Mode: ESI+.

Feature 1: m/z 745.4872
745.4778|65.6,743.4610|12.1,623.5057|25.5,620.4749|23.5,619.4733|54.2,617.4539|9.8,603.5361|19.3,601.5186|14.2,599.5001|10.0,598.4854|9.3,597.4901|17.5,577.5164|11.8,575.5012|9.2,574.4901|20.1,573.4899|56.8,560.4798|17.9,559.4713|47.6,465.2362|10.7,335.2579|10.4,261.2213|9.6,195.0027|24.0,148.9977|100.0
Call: No confident formula. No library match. Elutes at 10.8 min.

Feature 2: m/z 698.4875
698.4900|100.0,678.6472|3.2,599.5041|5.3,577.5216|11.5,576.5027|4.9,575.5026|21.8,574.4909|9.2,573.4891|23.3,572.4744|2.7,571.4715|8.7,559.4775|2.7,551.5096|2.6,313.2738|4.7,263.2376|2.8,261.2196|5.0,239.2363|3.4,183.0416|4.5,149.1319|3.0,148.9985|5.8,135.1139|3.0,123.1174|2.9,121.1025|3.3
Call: Fragments with one fitting formula: 123.1174 C9H15+, 121.1025 C9H13+. No confident formula. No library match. Elutes at 10.8 min.

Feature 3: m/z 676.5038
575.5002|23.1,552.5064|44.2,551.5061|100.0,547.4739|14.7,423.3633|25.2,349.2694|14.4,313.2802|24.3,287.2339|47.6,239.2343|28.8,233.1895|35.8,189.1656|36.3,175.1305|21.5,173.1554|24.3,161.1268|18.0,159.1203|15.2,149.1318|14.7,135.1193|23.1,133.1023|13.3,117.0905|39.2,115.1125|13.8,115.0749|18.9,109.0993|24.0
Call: Fragments with one fitting formula: 133.1023 C10H13+. No confident formula. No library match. Elutes at 10.8 min.

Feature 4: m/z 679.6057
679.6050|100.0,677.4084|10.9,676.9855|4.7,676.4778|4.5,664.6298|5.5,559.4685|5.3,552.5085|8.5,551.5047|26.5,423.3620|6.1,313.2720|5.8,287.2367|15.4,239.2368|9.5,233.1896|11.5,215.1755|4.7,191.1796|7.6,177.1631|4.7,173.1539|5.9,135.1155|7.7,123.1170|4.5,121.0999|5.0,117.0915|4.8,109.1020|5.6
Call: Fragments with one fitting formula: 123.1170 C9H15+, 109.1020 C8H13+. No confident formula. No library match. Elutes at 10.8 min.

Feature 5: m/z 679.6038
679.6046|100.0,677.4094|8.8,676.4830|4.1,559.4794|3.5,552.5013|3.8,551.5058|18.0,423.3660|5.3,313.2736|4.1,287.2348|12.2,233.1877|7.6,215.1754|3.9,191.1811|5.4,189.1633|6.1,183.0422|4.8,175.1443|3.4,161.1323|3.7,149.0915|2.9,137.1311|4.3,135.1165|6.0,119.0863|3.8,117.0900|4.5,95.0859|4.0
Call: Fragments with one fitting formula: 161.1323 C12H17+, 149.0915 C5H13N2O3+, 119.0863 C9H11+, 95.0859 C7H11+. No confident formula. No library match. Elutes at 10.9 min.

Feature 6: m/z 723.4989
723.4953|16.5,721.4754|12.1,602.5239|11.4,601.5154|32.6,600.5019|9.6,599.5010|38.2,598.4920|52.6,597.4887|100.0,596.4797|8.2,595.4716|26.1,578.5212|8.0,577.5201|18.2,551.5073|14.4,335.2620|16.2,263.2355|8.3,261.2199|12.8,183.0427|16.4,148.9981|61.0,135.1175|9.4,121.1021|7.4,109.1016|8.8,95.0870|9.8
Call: Tentatively CCCCCC=CCC=CCCCCCCCC(=O)OCC(COP(=O)(O)OCC)OC(=O)CCCCCCCCCCCCCCC or a related isomer (C39H73O8P, [M+Na]+). Another ion of the same compound would help confirm this. Estimated probability 0.51. Elutes at 10.9 min.
Fragment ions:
- 723.4953: precursor
- 601.5154: C37H70NaO4+
- 599.5010: C37H68NaO4+
- 551.5073: C35H67O4+
- 148.9981: C2H7NaO4P+
- 135.1175: C10H15+
- 121.1021: C9H13+
- 109.1016: C8H13+
- 95.0870: C7H11+

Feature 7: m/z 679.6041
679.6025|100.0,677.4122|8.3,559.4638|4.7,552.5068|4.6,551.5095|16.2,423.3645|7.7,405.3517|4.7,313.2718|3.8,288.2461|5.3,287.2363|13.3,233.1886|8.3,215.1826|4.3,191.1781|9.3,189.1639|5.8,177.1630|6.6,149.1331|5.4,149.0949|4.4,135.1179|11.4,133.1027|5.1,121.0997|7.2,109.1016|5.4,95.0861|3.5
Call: Fragments with one fitting formula: 149.1331 C11H17+, 135.1179 C10H15+, 109.1016 C8H13+, 95.0861 C7H11+. No confident formula. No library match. Elutes at 10.9 min.

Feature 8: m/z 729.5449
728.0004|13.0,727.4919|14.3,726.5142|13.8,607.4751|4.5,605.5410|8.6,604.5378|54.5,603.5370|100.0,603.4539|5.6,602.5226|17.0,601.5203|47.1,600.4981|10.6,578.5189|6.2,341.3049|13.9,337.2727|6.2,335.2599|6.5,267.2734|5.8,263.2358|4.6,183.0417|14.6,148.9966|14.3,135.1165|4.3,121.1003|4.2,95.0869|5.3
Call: Tentatively CCCCCC=CCC=CCCCCCCCC(=O)OC(COC(=O)CCCCCCCCCCCCCCCCC)COP(=O)(O)OCC or a related isomer (C41H77O8P, [M+H]+). Estimated probability 0.62. Elutes at 10.9 min.
Candidates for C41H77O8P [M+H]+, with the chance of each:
- CCCCCC=CCC=CCCCCCCCC(=O)OC(COC(=O)CCCCCCCCCCCCCCCCC)COP(=O)(O)OCC: 62%
- other: 38%
Fragment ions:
- 603.5370: C39H71O4+
- 601.5203: C39H69O4+
- 341.3049: C21H41O3+
- 337.2727: C21H37O3+
- 335.2599: C21H35O3+
- 263.2358: C18H31O+
- 183.0417: C5H12O5P+
- 135.1165: C10H15+
- 121.1003: C9H13+
- 95.0869: C7H11+

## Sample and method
Source given for the study: food metagenome
Instrument: maXis
Preparation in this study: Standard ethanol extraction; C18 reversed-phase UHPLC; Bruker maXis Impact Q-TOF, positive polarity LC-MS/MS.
Material: heirloom lettuce
Method: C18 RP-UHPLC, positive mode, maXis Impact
Extract: ethanol
Treatment: raw
Data set: GFOP - Food - Plate12 fruit vegetable
Keywords: Global FoodOmics, food, fruit, vegetable, GFOP, metabolome
